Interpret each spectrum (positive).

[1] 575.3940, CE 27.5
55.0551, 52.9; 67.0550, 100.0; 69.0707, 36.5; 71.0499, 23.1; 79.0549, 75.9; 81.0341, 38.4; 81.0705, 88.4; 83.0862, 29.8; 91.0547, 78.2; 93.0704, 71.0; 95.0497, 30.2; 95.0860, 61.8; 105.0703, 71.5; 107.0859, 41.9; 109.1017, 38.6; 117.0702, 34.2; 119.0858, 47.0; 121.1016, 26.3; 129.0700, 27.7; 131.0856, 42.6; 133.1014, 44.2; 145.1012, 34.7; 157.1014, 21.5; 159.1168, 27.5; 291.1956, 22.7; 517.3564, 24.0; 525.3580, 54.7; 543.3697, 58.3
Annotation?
Likely formula C34H54O7 ([M+H]+, ion C34H55O7+).
Fragment ions: 55.0551 C4H7+; 67.0550 C5H7+; 69.0707 C5H9+; 71.0499 C4H7O+; 79.0549 C6H7+; 81.0341 C5H5O+; 81.0705 C6H9+; 83.0862 C6H11+; 91.0547 C7H7+; 93.0704 C7H9+; 95.0497 C6H7O+; 95.0860 C7H11+; 105.0703 C8H9+; 107.0859 C8H11+; 109.1017 C8H13+; 117.0702 C9H9+; 119.0858 C9H11+; 121.1016 C9H13+; 129.0700 C10H9+; 131.0856 C10H11+; 133.1014 C10H13+; 145.1012 C11H13+; 157.1014 C12H13+; 159.1168 C12H15+; 291.1956 C18H27O3+; 525.3580 C33H49O5+ (loss of CH6O2); 543.3697 C33H51O6+ (loss of CH4O)

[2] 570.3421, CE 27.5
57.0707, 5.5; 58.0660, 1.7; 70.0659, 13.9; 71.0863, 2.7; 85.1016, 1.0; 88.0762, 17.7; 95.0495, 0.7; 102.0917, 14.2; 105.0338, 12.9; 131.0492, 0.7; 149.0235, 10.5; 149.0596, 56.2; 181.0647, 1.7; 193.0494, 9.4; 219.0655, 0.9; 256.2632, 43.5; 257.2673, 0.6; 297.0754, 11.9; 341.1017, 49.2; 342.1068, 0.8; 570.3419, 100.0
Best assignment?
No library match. Ranked ion formulas (unconfirmed): C33H48NO7+, score 0.75. If C33H48NO7+: assigned ions: 341.1017 C19H17O6+, 297.0754 C17H13O5+, 256.2632 C16H34NO+, 193.0494 C10H9O4+, 149.0596 C9H9O2+, 149.0235 C8H5O3+, 105.0338 C7H5O+, 102.0917 C5H12NO+, 88.0762 C4H10NO+, 71.0863 C5H11+, 70.0659 C4H8N+, 57.0707 C4H9+.

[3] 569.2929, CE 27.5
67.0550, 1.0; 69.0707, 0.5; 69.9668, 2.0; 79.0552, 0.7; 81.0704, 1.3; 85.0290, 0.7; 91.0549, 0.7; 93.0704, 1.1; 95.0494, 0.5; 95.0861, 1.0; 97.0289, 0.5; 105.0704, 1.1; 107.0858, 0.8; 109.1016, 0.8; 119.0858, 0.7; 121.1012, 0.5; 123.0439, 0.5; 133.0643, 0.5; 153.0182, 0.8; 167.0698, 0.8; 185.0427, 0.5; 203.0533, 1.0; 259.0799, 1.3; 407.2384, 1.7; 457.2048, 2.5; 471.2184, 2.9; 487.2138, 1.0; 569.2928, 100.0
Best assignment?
Likely formula C27H46O11 ([M+Na]+, ion C27H46NaO11+).
Fragment ions: 67.0550 C5H7+; 69.0707 C5H9+; 79.0552 C6H7+; 81.0704 C6H9+; 85.0290 C4H5O2+; 91.0549 C7H7+; 93.0704 C7H9+; 95.0494 C6H7O+; 95.0861 C7H11+; 97.0289 C5H5O2+; 105.0704 C8H9+; 107.0858 C8H11+; 109.1016 C8H13+; 119.0858 C9H11+; 121.1012 C9H13+; 123.0439 C7H7O2+; 133.0643 C9H9O+; 153.0182 C7H5O4+; 167.0698 C9H11O3+; 185.0427 C6H10NaO5+; 203.0533 C6H12NaO6+; 259.0799 C9H16NaO7+; 457.2048 C20H34NaO10+ (loss of C7H12O); 487.2138 C21H36NaO11+ (loss of C6H10); 569.2928 C27H46NaO11+ precursor

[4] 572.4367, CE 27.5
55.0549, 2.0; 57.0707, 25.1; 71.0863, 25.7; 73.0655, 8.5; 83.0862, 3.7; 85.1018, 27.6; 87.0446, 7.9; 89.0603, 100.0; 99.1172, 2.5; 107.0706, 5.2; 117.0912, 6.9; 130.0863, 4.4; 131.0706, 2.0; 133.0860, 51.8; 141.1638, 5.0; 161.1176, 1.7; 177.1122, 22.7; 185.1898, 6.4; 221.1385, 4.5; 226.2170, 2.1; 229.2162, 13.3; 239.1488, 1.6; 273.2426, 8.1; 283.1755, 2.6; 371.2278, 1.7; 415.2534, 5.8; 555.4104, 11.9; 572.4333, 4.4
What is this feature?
[M+NH4]+ of C28H58O10; a weak lead is CCCCCCCCCCOCCOCCOCCOCCOCCOCCOCCOCCOCCO or something close to it. Likely class: Organooxygen compounds.
Fragment ions: 57.0707 C4H9+; 71.0863 C5H11+; 73.0655 C4H9O+; 85.1018 C6H13+; 87.0446 C4H7O2+; 89.0603 C4H9O2+; 107.0706 C4H11O3+; 117.0912 C6H13O2+; 133.0860 C6H13O3+; 141.1638 C10H21+; 177.1122 C8H17O4+; 185.1898 C12H25O+; 221.1385 C10H21O5+; 229.2162 C14H29O2+; 273.2426 C16H33O3+; 415.2534 C18H39O10+ (loss of C10H23N); 555.4104 C28H59O10+ (loss of NH3); 572.4333 C28H62NO10+ precursor
Candidates for C28H58O10 [M+NH4]+, with the chance of each: CCCCCCCCCCOCCOCCOCCOCCOCCOCCOCCOCCOCCO (0.53); CC(C)CCCCCCCOCCOCCOCCOCCOCCOCCOCCOCCOCCO (0.04); not listed (0.43)

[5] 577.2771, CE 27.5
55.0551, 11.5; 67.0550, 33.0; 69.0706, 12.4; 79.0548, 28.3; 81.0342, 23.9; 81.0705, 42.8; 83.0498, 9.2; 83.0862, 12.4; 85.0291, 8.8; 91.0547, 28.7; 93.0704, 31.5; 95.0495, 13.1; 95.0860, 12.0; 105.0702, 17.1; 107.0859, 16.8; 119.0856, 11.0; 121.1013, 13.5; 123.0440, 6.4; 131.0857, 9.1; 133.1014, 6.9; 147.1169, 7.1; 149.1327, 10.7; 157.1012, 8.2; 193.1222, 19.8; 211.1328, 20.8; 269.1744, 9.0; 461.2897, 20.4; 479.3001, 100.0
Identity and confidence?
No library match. No confident formula. Mass differences fit H3PO4 to 479.3001. Fragments with one fitting formula: 157.1012 C12H13+, 149.1327 C11H17+, 147.1169 C11H15+, 133.1014 C10H13+, 131.0857 C10H11+, 123.0440 C7H7O2+, 121.1013 C9H13+, 119.0856 C9H11+, 107.0859 C8H11+, 105.0702 C8H9+, 95.0860 C7H11+, 95.0495 C6H7O+, 93.0704 C7H9+, 91.0547 C7H7+, 85.0291 C4H5O2+, 83.0862 C6H11+, 83.0498 C5H7O+, 81.0705 C6H9+, 81.0342 C5H5O+, 79.0548 C6H7+. Possible markers: 91.0547 (benzyl or tropylium).

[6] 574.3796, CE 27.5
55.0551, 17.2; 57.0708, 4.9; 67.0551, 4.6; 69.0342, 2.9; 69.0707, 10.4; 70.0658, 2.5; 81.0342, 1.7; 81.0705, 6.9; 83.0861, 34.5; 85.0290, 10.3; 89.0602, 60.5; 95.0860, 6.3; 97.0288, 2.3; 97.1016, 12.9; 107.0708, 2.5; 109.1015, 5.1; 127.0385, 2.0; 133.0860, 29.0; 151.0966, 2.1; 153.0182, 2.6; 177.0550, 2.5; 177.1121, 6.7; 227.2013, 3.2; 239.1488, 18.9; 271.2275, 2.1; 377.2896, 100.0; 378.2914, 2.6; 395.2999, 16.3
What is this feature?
Tentative composition C26H56NO12+.
Fragment ions: 55.0551 C4H7+; 57.0708 C4H9+; 67.0551 C5H7+; 69.0707 C5H9+; 81.0705 C6H9+; 83.0861 C6H11+; 85.0290 C4H5O2+; 89.0602 C4H9O2+; 95.0860 C7H11+; 97.1016 C7H13+; 109.1015 C8H13+; 133.0860 C6H13O3+; 177.1121 C8H17O4+; 239.1488 C10H23O6+; 377.2896 C20H41O6+ (loss of C6H15NO6); 395.2999 C20H43O7+ (loss of C6H13NO5)

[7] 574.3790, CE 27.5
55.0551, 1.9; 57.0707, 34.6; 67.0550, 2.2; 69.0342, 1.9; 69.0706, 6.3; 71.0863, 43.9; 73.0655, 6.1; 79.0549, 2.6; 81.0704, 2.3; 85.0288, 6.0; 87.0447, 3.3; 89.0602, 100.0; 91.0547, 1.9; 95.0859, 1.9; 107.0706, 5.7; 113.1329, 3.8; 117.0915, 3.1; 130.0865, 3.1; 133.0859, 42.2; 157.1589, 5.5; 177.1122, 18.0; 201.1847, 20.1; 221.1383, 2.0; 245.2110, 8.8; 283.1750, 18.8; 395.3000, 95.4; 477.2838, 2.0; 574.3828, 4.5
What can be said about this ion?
Tentative composition C26H56NO12+.
Fragment ions: 57.0707 C4H9+; 69.0706 C5H9+; 71.0863 C5H11+; 73.0655 C4H9O+; 85.0288 C4H5O2+; 89.0602 C4H9O2+; 107.0706 C4H11O3+; 133.0859 C6H13O3+; 157.1589 C10H21O+; 177.1122 C8H17O4+; 201.1847 C12H25O2+; 245.2110 C14H29O3+; 283.1750 C12H27O7+; 395.3000 C20H43O7+ (loss of C6H13NO5); 574.3828 C26H56NO12+ precursor

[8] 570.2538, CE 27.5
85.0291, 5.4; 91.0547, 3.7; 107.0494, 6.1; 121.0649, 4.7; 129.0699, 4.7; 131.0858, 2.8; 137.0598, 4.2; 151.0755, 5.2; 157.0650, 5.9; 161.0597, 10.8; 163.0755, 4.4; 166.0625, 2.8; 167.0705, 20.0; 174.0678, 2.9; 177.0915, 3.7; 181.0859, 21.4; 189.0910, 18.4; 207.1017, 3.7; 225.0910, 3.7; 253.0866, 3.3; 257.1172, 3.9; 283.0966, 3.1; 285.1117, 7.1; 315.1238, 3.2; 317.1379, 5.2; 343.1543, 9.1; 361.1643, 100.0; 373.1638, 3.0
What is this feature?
[M+NH4]+ of C27H36O12; a weak lead is COc1cc(C2Oc3c(OC)cc(CCCO)cc3C2COC2OC(CO)C(O)C(O)C2O)cc(OC)c1O or something close to it. Likely class: 2-arylbenzofuran flavonoids.
Fragment ions: 85.0291 C4H5O2+; 107.0494 C7H7O+; 121.0649 C8H9O+; 129.0699 C10H9+; 137.0598 C8H9O2+; 151.0755 C9H11O2+; 157.0650 C11H9O+; 161.0597 C10H9O2+; 163.0755 C10H11O2+; 167.0705 C9H11O3+; 181.0859 C10H13O3+; 189.0910 C12H13O2+; 285.1117 C17H17O4+; 317.1379 C18H21O5+; 343.1543 C20H23O5+; 361.1643 C20H25O6+

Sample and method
Source given for the study: Vernicia fordii
Acquired on: Q Exactive
Dataset: Reference metabolome of Vernicia fordii, several tissues, redundant spectra removed
